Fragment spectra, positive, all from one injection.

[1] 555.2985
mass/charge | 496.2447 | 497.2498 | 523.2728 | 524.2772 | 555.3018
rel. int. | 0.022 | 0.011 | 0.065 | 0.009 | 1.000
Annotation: Likely formula C23H48O13 ([M+Na]+, ion C23H48NaO13+). This ion alone may not settle the call. Observed at 2.9 min.
Assigned peaks: 555.3018: C23H48NaO13+ precursor | 523.2728: C22H44NaO12+ loss of CH4O

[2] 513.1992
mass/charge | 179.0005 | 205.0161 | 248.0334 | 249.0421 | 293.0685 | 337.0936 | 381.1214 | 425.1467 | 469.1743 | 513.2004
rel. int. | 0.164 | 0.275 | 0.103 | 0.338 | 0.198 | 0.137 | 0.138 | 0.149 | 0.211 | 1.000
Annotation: No annotation. Observed at 2.8 min.

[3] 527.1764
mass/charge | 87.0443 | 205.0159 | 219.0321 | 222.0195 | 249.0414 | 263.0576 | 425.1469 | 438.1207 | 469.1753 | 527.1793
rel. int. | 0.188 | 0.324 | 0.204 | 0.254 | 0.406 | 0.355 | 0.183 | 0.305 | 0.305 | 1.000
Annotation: Ion formula C24H31O13+; adduct and structure open. This ion alone may not settle the call. Observed at 2.8 min.

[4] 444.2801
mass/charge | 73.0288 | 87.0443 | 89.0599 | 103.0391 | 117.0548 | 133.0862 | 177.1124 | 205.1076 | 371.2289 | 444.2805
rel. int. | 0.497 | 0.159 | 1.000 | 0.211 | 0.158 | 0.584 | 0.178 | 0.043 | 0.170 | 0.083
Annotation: Best ion formula, uncertain: C19H42NO10+. Observed at 2.8 min.
Possible structures for C19H38O10 [M+NH4]+ (probability): 45% CCOC(=O)CCOCCOCCOCCOCCOCCOCCOCCO | 55% none of these
Assigned peaks: 444.2805: C19H42NO10+ precursor | 371.2289: C16H35O9+ loss of C3H7NO | 205.1076: C9H17O5+ | 117.0548: C5H9O3+ | 103.0391: C4H7O3+ | 89.0599: C4H9O2+ | 87.0443: C4H7O2+ | 73.0288: C3H5O2+

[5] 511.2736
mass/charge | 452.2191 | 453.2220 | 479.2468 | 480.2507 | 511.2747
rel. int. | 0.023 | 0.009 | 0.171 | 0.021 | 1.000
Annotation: Likely formula C21H44O12 ([M+Na]+, ion C21H44NaO12+). This ion alone may not settle the call. Observed at 2.8 min.
Assigned peaks: 511.2747: C21H44NaO12+ precursor | 479.2468: C20H40NaO11+ loss of CH4O

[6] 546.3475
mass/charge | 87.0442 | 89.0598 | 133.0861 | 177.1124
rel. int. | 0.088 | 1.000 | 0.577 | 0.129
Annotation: Likely formula C24H48O12 ([M+NH4]+, ion C24H52NO12+). Class: Organooxygen compounds. Observed at 2.8 min.
Possible structures (probability): 32% C=COCCOCCOCCOCCOCCOCCOCCOCCOCCOCCOCCO as [M+NH4]+ | 7% C1COCCOCCOCCOCCOCCOCCOCCOCCOCCOCCOCCO1 as [M+NH4]+ | 5% NCCOCCOCCOCCOCCOCCOCCOCCOCCOCCOCCOCCO as [M+H]+ | 3% C=CCOCC(O)COCCOCCOCCOCCOCCOCCOCCOCCOCCO as [M+NH4]+ (in silico) | 53% none of these
Assigned peaks: 89.0598: C4H9O2+ | 87.0442: C4H7O2+

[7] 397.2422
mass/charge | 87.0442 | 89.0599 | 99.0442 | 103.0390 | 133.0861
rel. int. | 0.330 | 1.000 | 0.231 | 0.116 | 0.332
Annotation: Best ion formula, uncertain: C18H37O9+. Observed at 2.9 min.
Possible structures (probability): 29% Nonaethylene glycol, OCCOCCOCCOCCOCCOCCOCCOCCOCCO as [M+H-H2O]+ | 23% C=COCCOCCOCCOCCOCCOCCOCCOCCO as [M+H]+ | 11% 1,4,7,10,13,16,19,22,25-nonaoxacycloheptacosane, C1COCCOCCOCCOCCOCCOCCOCCOCCO1 as [M+H]+ | 6% CCOCCOCCOCCOCCOCCOCCOCCC(=O)OC as [M+H]+ | 31% none of these
Assigned peaks: 103.0390: C4H7O3+ | 99.0442: C5H7O2+ | 89.0599: C4H9O2+ | 87.0442: C4H7O2+

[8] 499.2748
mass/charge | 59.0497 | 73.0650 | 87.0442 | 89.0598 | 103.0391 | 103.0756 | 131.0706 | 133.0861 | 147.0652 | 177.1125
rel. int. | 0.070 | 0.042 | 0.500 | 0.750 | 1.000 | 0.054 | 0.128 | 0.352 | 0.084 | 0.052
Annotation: Likely formula C22H42O12 ([M+H]+, ion C22H43O12+). Observed at 2.9 min.
Possible structures for C22H42O12 [M+H]+ (probability): 15% O=C1COCCOCCOCCOCCOCCOCCOCCOCCOCCOCCO1 (in silico) | 7% CC(C)(C)OC(=O)COCCOCCOCCOCCOCCOCCOCCOCC(=O)O | 78% none of these
Assigned peaks: 147.0652: C6H11O4+ | 131.0706: C6H11O3+ | 103.0756: C5H11O2+ | 103.0391: C4H7O3+ | 89.0598: C4H9O2+ | 87.0442: C4H7O2+ | 73.0650: C4H9O+ | 59.0497: C3H7O+

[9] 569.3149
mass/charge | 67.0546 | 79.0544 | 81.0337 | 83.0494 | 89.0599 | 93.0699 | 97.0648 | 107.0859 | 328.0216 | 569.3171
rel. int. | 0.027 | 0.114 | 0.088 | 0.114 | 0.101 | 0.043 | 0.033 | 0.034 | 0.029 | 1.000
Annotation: [M+Na]+ of C24H50O13, probably dodecaethylene glycol, OCCOCCOCCOCCOCCOCCOCCOCCOCCOCCOCCOCCO. Class: Organooxygen compounds. This ion alone may not settle the call. Observed at 2.8 min.
Assigned peaks: 569.3171: C24H50NaO13+ precursor | 107.0859: C8H11+ | 97.0648: C6H9O+ | 93.0699: C7H9+ | 89.0599: C4H9O2+ (piece *CCOCCO) | 83.0494: C5H7O+ | 81.0337: C5H5O+ | 79.0544: C6H7+ | 67.0546: C5H7+

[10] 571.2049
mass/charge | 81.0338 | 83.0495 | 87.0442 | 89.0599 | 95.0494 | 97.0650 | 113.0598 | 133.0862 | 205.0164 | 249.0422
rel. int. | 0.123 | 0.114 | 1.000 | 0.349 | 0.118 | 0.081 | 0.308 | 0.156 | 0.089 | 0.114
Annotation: Low-mass fragments fit 113.0598 C6H9O2+, 97.0650 C6H9O+, 95.0494 C6H7O+, 89.0599 C4H9O2+, 87.0442 C4H7O2+, 83.0495 C5H7O+, 81.0338 C5H5O+. Ranked ion formulas (unconfirmed): C30H32N2NaO8+, score 0.14. Observed at 2.9 min.

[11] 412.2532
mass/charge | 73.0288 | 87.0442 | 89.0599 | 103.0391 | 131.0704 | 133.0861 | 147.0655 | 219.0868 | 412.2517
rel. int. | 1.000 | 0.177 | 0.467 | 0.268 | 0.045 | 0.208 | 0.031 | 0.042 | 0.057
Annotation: Low-mass fragments fit 103.0391 C4H7O3+, 89.0599 C4H9O2+, 87.0442 C4H7O2+, 73.0288 C3H5O2+. Ranked ion formulas (unconfirmed): C18H38NO9+, score 0.37. Observed at 2.8 min.

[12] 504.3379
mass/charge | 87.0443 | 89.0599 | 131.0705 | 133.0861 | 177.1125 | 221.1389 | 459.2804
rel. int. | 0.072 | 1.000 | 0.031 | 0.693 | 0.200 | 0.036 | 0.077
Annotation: Tentatively CCOCCOCCOCCOCCOCCOCCOCCOCCOCCOCCO (C22H46O11, [M+NH4]+). Class: Organooxygen compounds. Observed at 2.7 min.
Possible structures for C22H46O11 [M+NH4]+ (probability): 64% CCOCCOCCOCCOCCOCCOCCOCCOCCOCCOCCO | 3% OCCOCCOCCOCCOCCCCOCCOCCOCCOCCOCCO | 33% none of these
Assigned peaks: 459.2804: C20H43O11+ loss of C2H7N | 89.0599: C4H9O2+ | 87.0443: C4H7O2+

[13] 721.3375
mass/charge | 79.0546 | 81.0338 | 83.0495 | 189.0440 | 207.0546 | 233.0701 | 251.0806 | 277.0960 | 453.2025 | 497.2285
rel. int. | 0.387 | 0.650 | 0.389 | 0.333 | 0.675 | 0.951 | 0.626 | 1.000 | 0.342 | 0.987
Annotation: Low-mass fragments fit 83.0495 C5H7O+, 81.0338 C5H5O+, 79.0546 C6H7+. Observed at 2.7 min.

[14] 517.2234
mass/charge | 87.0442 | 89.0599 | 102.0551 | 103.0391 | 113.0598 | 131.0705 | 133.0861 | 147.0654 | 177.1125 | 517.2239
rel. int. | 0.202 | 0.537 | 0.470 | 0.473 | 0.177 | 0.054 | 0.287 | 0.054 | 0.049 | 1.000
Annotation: Ranked ion formulas (unconfirmed): C19H37N2O14+, score 0.76. Top candidate: [M+H]+ of C19H36N2O14. If C19H37N2O14+: fragment formulas: 147.0654 C6H11O4+, 131.0705 C6H11O3+, 113.0598 C6H9O2+, 103.0391 C4H7O3+, 102.0551 C4H8NO2+, 89.0599 C4H9O2+, 87.0442 C4H7O2+. Observed at 2.8 min.

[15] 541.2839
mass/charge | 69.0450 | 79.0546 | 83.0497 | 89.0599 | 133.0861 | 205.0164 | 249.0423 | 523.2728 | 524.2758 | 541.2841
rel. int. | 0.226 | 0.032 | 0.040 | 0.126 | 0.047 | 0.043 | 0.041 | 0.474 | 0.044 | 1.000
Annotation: Best ion formula, uncertain: C22H46NaO13+. This scan alone may not settle the call. Observed at 2.8 min.
Assigned peaks: 541.2841: C22H46NaO13+ precursor | 523.2728: C22H44NaO12+ loss of H2O | 89.0599: C4H9O2+ | 83.0497: C5H7O+ | 79.0546: C6H7+

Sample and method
Mass spectrometer: Q Exactive
Study design: Study assesses how swabs used for collecting fecal samples affect LC-MS metabolomics. Swab types S1, S2 and S3 were extracted with water, ethanol or methanol at different concentrations, alongside swab-free blanks and fecal dilution series.
Sample: run type: blank; method: C18 RP-UHPLC Q Exactive positive
Data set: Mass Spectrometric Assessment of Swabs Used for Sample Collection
